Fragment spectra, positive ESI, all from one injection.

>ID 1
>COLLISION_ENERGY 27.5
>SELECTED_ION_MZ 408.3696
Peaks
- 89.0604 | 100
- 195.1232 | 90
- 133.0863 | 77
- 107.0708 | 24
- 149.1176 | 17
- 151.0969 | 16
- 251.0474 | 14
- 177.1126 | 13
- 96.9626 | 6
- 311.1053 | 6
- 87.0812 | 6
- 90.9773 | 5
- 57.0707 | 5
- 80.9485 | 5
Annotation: [M+NH4]+ of C22H46O5; a weak lead is 2-[2-[2-(2-tetradecoxyethoxy)ethoxy]ethoxy]ethanol, CCCCCCCCCCCCCCOCCOCCOCCOCCO or something close to it. Class: Organooxygen compounds. RT = 4.3 min.
Annotated peaks: m/z 195.1232 C8H19O5+; m/z 151.0969 C6H15O4+; m/z 149.1176 C7H17O3+; m/z 107.0708 C4H11O3+; m/z 87.0812 C5H11O+; m/z 57.0707 C4H9+
Candidates for C22H46O5 [M+NH4]+, with the chance of each: 2-[2-[2-(2-tetradecoxyethoxy)ethoxy]ethoxy]ethanol, CCCCCCCCCCCCCCOCCOCCOCCOCCO, p=62%; not listed, p=38%

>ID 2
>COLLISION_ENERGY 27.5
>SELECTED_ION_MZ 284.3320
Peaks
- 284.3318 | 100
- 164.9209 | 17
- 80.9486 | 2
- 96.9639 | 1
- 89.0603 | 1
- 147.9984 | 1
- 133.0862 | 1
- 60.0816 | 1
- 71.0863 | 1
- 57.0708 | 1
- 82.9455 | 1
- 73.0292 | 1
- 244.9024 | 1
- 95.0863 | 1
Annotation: Tentative composition C19H42N+. The spectrum may be mixed. RT = 4.2 min

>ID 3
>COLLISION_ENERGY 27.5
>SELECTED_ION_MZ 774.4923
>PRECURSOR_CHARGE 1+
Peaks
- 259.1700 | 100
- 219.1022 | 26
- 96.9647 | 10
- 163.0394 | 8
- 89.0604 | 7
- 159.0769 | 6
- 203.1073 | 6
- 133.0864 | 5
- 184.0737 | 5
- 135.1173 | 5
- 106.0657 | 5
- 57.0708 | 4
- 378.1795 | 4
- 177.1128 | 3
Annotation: By mass alone: 159.0769 C6H11N2O3+, 135.1173 C10H15+, 133.0864 C6H13O3+, 89.0604 C4H9O2+. RT = 4.2 min

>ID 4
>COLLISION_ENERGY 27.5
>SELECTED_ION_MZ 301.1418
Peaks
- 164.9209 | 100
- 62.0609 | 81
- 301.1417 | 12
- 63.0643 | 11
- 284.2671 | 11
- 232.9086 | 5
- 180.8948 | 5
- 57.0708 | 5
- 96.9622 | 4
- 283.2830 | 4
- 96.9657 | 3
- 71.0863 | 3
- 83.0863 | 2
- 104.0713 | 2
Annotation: The ion is C16H22NaO4+. May be an in-source fragment. Some main peaks are unassigned, so the spectrum may be mixed. The spectrum may be mixed. RT = 4.2 min

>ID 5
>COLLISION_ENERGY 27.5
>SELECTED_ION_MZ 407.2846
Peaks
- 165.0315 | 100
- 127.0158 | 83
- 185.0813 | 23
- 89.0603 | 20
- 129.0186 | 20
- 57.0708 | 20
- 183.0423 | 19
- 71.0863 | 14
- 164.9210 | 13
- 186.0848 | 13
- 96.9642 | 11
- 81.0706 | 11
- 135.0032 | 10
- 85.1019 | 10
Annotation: The ion is C20H40NO7+. The selected precursor is its M+1 isotope peak. RT = 4.1 min

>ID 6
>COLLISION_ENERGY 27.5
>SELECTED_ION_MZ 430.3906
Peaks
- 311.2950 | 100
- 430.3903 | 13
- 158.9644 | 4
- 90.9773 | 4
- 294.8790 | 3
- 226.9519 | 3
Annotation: The ion is C25H52NO4+. Class: Fatty Acyls. A better scan would help confirm this. RT = 4.2 min.
Annotated peaks: m/z 430.3903 precursor; m/z 311.2950 C20H39O2+ (loss of C5H13NO2)

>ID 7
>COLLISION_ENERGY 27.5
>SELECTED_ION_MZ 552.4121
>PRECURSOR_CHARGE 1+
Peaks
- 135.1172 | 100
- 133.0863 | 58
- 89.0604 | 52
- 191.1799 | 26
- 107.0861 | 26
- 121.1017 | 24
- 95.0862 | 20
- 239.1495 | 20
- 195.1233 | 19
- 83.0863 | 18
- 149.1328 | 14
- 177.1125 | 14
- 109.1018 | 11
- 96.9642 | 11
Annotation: Tentative composition C28H58NO9+. RT = 4.0 min.
Annotated peaks: m/z 239.1495 C10H23O6+; m/z 195.1233 C8H19O5+; m/z 191.1799 C14H23+; m/z 177.1125 C8H17O4+; m/z 149.1328 C11H17+; m/z 135.1172 C10H15+; m/z 133.0863 C6H13O3+; m/z 121.1017 C9H13+; m/z 109.1018 C8H13+; m/z 107.0861 C8H11+; m/z 95.0862 C7H11+; m/z 89.0604 C4H9O2+; m/z 83.0863 C6H11+

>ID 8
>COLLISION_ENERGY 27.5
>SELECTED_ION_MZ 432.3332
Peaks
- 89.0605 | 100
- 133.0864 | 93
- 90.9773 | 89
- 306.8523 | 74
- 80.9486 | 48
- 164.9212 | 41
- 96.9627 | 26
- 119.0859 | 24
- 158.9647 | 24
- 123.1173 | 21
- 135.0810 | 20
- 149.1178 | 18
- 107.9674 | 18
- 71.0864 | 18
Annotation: By mass alone: 149.1178 C7H17O3+, 135.0810 C9H11O+, 133.0864 C6H13O3+, 123.1173 C9H15+, 119.0859 C9H11+, 89.0605 C4H9O2+. Commonly read as 133.0864 (polyethylene glycol unit), 89.0605 (polyethylene glycol unit), though other structures fit. RT = 4.1 min

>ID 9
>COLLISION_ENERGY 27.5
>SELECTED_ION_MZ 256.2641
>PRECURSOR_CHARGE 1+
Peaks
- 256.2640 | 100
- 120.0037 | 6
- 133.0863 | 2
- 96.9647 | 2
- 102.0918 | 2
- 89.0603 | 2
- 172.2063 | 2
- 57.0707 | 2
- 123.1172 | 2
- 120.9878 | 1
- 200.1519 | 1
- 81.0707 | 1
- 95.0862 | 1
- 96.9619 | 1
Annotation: Tentative composition C16H34NO+. A better scan would help confirm this. RT = 4.1 min

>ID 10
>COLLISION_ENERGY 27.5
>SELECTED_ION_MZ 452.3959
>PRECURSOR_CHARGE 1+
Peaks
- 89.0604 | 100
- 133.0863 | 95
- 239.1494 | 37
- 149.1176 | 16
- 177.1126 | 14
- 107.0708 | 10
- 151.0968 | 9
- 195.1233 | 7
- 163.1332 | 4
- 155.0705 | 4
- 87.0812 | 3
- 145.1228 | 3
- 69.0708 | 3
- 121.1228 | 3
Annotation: Likely formula C24H50O6 ([M+NH4]+, ion C24H54NO6+). RT = 4.2 min.
Annotated peaks: m/z 239.1494 C10H23O6+; m/z 195.1233 C8H19O5+; m/z 163.1332 C8H19O3+; m/z 155.0705 C8H11O3+; m/z 151.0968 C6H15O4+; m/z 149.1176 C7H17O3+; m/z 107.0708 C4H11O3+
Candidates for C24H50O6 [M+NH4]+, with the chance of each: CCCCCCCCCCCCCCOCCOCCOCCOCCOCCO, p=30%; CCCCCCCCCCOCCOCCOCCOCCOCCOCCCC, p=9%; not listed, p=61%

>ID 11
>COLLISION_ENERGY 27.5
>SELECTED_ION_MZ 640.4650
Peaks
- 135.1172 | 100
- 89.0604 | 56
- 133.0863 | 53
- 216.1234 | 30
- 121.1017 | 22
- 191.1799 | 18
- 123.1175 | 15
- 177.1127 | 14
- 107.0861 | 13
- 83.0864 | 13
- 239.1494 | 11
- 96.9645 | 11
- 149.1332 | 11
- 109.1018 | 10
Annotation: Tentative composition C32H66NO11+. The call may need more than this one scan. RT = 4.1 min.
Annotated peaks: m/z 239.1494 C10H23O6+; m/z 216.1234 C10H18NO4+; m/z 191.1799 C14H23+; m/z 177.1127 C8H17O4+; m/z 149.1332 C11H17+; m/z 135.1172 C10H15+; m/z 133.0863 C6H13O3+; m/z 123.1175 C9H15+; m/z 121.1017 C9H13+; m/z 109.1018 C8H13+; m/z 107.0861 C8H11+; m/z 89.0604 C4H9O2+; m/z 83.0864 C6H11+

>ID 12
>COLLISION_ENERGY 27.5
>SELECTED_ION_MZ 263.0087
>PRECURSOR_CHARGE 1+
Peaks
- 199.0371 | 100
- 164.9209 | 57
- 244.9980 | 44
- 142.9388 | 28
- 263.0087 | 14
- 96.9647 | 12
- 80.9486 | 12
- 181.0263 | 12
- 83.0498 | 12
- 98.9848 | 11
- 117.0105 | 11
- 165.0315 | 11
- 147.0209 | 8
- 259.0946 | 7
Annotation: Mass differences fit H2O to 244.9980, H3PO4 to 165.0315. By mass alone: 83.0498 C5H7O+. RT = 4.1 min

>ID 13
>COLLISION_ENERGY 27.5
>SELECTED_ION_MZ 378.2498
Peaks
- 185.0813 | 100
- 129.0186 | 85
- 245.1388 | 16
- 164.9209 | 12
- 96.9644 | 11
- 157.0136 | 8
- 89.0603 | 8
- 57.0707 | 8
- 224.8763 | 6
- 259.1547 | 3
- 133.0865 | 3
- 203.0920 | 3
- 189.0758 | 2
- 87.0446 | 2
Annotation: [M+NH4]+ of C18H32O7, probably Tributyl citrate, CCCCOC(=O)CC(O)(CC(=O)OCCCC)C(=O)OCCCC. Class: Carboxylic acids and derivatives. RT = 4.0 min.
Annotated peaks: m/z 245.1388 C12H21O5+ (loss of C6H15NO2); m/z 185.0813 C9H13O4+ (loss of C9H23NO3); m/z 157.0136 C6H5O5+; m/z 129.0186 C5H5O4+; m/z 89.0603 C4H9O2+; m/z 57.0707 C4H9+
Candidates for C18H32O7 [M+NH4]+, with the chance of each: Tributyl citrate, CCCCOC(=O)CC(O)(CC(=O)OCCCC)C(=O)OCCCC, p=72%; tris(2-methylpropyl) 2-hydroxypropane-1,2,3-tricarboxylate, CC(C)COC(=O)CC(O)(CC(=O)OCC(C)C)C(=O)OCC(C)C, p=5%; dibutyl 2-(1-butylperoxyethenyl)-2-hydroxybutanedioate, C=C(OOCCCC)C(O)(CC(=O)OCCCC)C(=O)OCCCC, p=3%; not listed, p=20%

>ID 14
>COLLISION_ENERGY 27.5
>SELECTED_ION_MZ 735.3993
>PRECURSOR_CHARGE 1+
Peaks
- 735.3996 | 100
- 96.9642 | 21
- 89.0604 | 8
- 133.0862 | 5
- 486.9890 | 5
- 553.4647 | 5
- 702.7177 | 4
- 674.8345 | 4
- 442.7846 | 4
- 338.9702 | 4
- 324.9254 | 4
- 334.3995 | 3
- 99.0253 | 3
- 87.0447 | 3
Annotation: Tentative composition C40H60KN2O8+. This ion alone may not settle the call. RT = 4.1 min

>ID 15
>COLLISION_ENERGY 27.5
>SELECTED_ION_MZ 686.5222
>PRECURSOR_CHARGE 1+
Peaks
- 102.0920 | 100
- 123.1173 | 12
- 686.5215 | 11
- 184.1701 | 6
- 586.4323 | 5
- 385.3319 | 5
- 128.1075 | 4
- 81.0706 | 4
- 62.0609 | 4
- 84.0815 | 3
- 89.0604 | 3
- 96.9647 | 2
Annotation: Candidate ion formulas, none certain: C38H72NO9+, score 0.89. If right, neutral C38H71NO9, [M+H]+. If C38H72NO9+: main product ions: 586.4323 C32H60NO8+, 385.3319 C23H45O4+, 184.1701 C11H22NO+, 123.1173 C9H15+, 102.0920 C5H12NO+. RT = 4.2 min

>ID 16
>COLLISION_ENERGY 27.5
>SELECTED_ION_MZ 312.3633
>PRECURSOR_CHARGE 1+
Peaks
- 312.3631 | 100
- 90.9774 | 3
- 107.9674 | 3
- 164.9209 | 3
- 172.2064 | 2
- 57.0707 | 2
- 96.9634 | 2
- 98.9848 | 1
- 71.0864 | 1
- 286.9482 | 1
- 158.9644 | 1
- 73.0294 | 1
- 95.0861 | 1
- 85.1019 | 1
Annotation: By mass alone: 172.2064 C11H26N+, 95.0861 C7H11+, 85.1019 C6H13+. RT = 4.2 min

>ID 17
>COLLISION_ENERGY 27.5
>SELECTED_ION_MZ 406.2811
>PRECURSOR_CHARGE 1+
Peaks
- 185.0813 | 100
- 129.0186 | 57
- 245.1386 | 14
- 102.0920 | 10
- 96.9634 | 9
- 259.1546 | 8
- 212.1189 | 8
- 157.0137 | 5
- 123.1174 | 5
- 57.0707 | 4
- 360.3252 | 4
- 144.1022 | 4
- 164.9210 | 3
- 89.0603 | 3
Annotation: [M+NH4]+ of C20H36O7; a weak lead is CCCCCCOC(=O)C(O)(CC(=O)OCCCC)CC(=O)OCCCC or something close to it. RT = 4.3 min.
Annotated peaks: m/z 259.1546 C13H23O5+ (loss of C7H17NO2); m/z 245.1386 C12H21O5+ (loss of C8H19NO2); m/z 185.0813 C9H13O4+; m/z 157.0137 C6H5O5+; m/z 129.0186 C5H5O4+; m/z 123.1174 C9H15+; m/z 57.0707 C4H9+
Candidates for C20H36O7 [M+NH4]+, with the chance of each: CCCCCCOC(=O)C(O)(CC(=O)OCCCC)CC(=O)OCCCC, p=41%; CCCCCCOC(=O)CC(O)(CC(=O)OCCCC)C(=O)OCCCC (in silico), p=7%; not listed, p=52%

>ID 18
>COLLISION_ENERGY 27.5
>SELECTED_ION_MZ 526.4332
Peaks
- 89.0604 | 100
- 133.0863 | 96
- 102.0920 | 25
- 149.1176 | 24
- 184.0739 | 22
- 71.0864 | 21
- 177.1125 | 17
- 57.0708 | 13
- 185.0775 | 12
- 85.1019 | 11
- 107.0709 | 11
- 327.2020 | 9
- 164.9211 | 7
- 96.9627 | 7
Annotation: The ion is C27H60NO8+. A better scan would help confirm this. RT = 4.3 min.
Annotated peaks: m/z 327.2020 C14H31O8+ (loss of C13H29N); m/z 184.0739 C9H12O4+•; m/z 149.1176 C7H17O3+; m/z 107.0709 C4H11O3+; m/z 85.1019 C6H13+; m/z 71.0864 C5H11+; m/z 57.0708 C4H9+

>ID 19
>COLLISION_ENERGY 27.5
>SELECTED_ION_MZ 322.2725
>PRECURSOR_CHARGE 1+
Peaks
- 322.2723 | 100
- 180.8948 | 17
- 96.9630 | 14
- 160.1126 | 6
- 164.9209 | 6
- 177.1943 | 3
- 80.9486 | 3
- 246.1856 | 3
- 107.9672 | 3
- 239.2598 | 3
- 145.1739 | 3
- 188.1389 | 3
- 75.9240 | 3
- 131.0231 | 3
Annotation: The ion is C18H37NNaO2+. This ion alone may not settle the call. RT = 4.2 min

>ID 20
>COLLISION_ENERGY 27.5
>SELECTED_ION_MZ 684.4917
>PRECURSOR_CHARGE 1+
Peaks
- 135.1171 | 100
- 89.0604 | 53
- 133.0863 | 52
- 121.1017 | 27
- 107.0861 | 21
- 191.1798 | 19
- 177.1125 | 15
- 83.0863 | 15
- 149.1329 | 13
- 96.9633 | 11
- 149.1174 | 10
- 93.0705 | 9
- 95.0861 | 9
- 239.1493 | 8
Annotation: Likely formula C34H66O12 ([M+NH4]+, ion C34H70NO12+). RT = 4.2 min.
Annotated peaks: m/z 239.1493 C10H23O6+; m/z 191.1798 C14H23+; m/z 177.1125 C8H17O4+; m/z 149.1329 C11H17+; m/z 149.1174 C7H17O3+; m/z 135.1171 C10H15+; m/z 133.0863 C6H13O3+; m/z 121.1017 C9H13+; m/z 107.0861 C8H11+; m/z 95.0861 C7H11+; m/z 93.0705 C7H9+; m/z 89.0604 C4H9O2+; m/z 83.0863 C6H11+
Candidates for C34H66O12 [M+NH4]+, with the chance of each: CC(C)CC(C)(C#CC(C)(CC(C)C)OCCOCCOCCOCCOCCO)OCCOCCOCCOCCOCCO, p=35%; not listed, p=65%

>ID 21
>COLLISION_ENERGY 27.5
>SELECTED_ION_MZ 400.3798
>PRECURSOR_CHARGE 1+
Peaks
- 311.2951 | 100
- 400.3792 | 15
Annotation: Tentative composition C24H50NO3+. RT = 4.2 min.
Annotated peaks: m/z 400.3792 precursor; m/z 311.2951 C20H39O2+ (loss of C4H11NO)
Candidates for C24H50NO3 [M]+, with the chance of each: 2-hydroxyethyl-dimethyl-(2-octadecanoyloxyethyl)azanium, CCCCCCCCCCCCCCCCCC(=O)OCC[N+](C)(C)CCO, p=12%; not listed, p=88%

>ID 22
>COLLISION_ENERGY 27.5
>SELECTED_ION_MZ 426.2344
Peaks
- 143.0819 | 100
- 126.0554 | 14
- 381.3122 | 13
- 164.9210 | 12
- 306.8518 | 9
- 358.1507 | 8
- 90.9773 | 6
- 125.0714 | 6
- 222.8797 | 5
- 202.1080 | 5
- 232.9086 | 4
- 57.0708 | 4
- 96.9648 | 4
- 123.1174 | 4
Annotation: By mass alone: 143.0819 C6H11N2O2+, 126.0554 C6H8NO2+, 125.0714 C6H9N2O+. The spectrum may be mixed. RT = 4.0 min

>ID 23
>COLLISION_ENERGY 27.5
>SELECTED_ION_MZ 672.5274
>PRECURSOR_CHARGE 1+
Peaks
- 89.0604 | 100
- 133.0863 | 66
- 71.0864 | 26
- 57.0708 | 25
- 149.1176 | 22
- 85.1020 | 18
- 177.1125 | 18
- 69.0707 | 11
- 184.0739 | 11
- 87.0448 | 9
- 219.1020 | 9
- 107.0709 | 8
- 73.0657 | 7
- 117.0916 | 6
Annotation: [M+NH4]+ of C34H70O11; a weak lead is CCCCCCCCCCCCCCOCCOCCOCCOCCOCCOCCOCCOCCOCCOCCO or something close to it. RT = 4.0 min.
Annotated peaks: m/z 219.1020 C13H15O3+; m/z 184.0739 C9H12O4+•; m/z 177.1125 C8H17O4+; m/z 149.1176 C7H17O3+; m/z 133.0863 C6H13O3+; m/z 117.0916 C6H13O2+; m/z 107.0709 C4H11O3+; m/z 89.0604 C4H9O2+; m/z 87.0448 C4H7O2+; m/z 85.1020 C6H13+; m/z 73.0657 C4H9O+; m/z 71.0864 C5H11+; m/z 69.0707 C5H9+; m/z 57.0708 C4H9+
Candidates for C34H70O11 [M+NH4]+, with the chance of each: CCCCCCCCCCCCCCOCCOCCOCCOCCOCCOCCOCCOCCOCCOCCO, p=58%; not listed, p=42%

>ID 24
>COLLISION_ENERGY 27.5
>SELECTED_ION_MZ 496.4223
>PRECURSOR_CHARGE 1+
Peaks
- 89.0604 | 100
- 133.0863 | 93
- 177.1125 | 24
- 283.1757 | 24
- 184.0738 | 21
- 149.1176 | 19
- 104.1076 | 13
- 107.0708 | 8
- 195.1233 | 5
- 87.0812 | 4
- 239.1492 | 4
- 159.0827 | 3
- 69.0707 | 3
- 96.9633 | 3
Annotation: Likely formula C26H54O7 ([M+NH4]+, ion C26H58NO7+). RT = 4.1 min.
Annotated peaks: m/z 283.1757 C12H27O7+; m/z 195.1233 C8H19O5+; m/z 149.1176 C7H17O3+; m/z 107.0708 C4H11O3+; m/z 87.0812 C5H11O+
Candidates for C26H54O7 [M+NH4]+, with the chance of each: 3,6,9,12,15,18-Hexaoxadotriacontan-1-ol, CCCCCCCCCCCCCCOCCOCCOCCOCCOCCOCCO, p=30%; CCCCCCCCCCCCC(C)OCCOCCOCCOCCOCCOCCO (in silico), p=7%; not listed, p=63%

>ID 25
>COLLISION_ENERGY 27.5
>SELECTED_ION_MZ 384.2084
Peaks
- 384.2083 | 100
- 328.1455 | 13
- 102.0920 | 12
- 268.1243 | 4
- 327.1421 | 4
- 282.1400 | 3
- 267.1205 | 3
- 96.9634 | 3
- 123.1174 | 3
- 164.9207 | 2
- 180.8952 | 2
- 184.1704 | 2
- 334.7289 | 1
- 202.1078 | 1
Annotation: The ion is C18H32NaO7+. The selected precursor is its M+1 isotope peak. RT = 4.2 min

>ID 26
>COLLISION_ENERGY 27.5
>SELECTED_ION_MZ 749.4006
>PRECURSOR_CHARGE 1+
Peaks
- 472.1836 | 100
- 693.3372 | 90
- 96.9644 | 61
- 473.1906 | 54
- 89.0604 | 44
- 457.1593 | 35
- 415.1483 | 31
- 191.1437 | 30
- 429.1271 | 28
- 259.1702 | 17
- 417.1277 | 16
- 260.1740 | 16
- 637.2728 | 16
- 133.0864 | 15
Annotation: Mass differences fit C4H8 to 693.3372. By mass alone: 133.0864 C6H13O3+, 89.0604 C4H9O2+. Commonly read as 89.0604 (polyethylene glycol unit), though other structures fit. RT = 4.3 min

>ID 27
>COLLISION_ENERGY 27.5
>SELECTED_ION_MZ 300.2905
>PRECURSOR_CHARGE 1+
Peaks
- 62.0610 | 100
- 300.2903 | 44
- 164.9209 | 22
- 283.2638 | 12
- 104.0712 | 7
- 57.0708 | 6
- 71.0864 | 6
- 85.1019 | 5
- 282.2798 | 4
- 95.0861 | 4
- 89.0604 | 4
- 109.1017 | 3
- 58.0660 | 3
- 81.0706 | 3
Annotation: [M+H]+ of C18H37NO2; probably Palmitoylethanolamide, CCCCCCCCCCCCCCCC(=O)NCCO or a near isomer. Class: Organonitrogen compounds. A better scan would help confirm this. RT = 4.3 min.
Annotated peaks: m/z 300.2903 precursor; m/z 283.2638 C18H35O2+ (loss of NH3); m/z 282.2798 C18H36NO+ (loss of H2O); m/z 104.0712 C4H10NO2+ (loss of C14H28); m/z 85.1019 C6H13+; m/z 71.0864 C5H11+; m/z 62.0610 C2H8NO+; m/z 57.0708 C4H9+
Candidates for C18H37NO2 [M+H]+, with the chance of each: Palmitoylethanolamide, CCCCCCCCCCCCCCCC(=O)NCCO, p=82%; not listed, p=18%

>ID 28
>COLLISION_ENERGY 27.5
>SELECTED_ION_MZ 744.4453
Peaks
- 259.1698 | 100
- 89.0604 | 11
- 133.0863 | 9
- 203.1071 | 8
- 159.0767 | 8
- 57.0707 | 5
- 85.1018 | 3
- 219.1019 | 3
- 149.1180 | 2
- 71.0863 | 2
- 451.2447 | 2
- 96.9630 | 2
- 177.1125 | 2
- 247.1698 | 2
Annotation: By mass alone: 159.0767 C6H11N2O3+, 133.0863 C6H13O3+, 89.0604 C4H9O2+. Candidate ion formulas, none certain: C40H62N3O10+, score 0.17. RT = 4.1 min

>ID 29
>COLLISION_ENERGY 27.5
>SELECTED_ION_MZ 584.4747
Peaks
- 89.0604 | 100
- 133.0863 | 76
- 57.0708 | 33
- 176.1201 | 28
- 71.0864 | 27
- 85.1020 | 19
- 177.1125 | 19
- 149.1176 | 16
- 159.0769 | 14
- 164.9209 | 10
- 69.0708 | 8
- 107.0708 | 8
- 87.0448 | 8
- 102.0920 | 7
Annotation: Likely formula C30H62O9 ([M+NH4]+, ion C30H66NO9+). Class: Organooxygen compounds. RT = 4.1 min.
Annotated peaks: m/z 177.1125 C8H17O4+; m/z 176.1201 C12H16O+•; m/z 149.1176 C7H17O3+; m/z 133.0863 C6H13O3+; m/z 107.0708 C4H11O3+; m/z 89.0604 C4H9O2+; m/z 87.0448 C4H7O2+; m/z 85.1020 C6H13+; m/z 71.0864 C5H11+; m/z 69.0708 C5H9+; m/z 57.0708 C4H9+
Candidates for C30H62O9 [M+NH4]+, with the chance of each: CCCCCCCCCCCCCCOCCOCCOCCOCCOCCOCCOCCOCCO, p=48%; not listed, p=52%

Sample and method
Species: Homo sapiens
Acquired on: Thermo Q Exactive Orbitrap
Run details: material: adipose tissue; clinical group: healthy; extract: acetonitrile phase (polar lipids); sample source: Gluteal WAT; extraction phase: ACN; chromatography: Reversed phase; Thermo Accucore C18 (150 x 2.1mm,2.6um)
Study: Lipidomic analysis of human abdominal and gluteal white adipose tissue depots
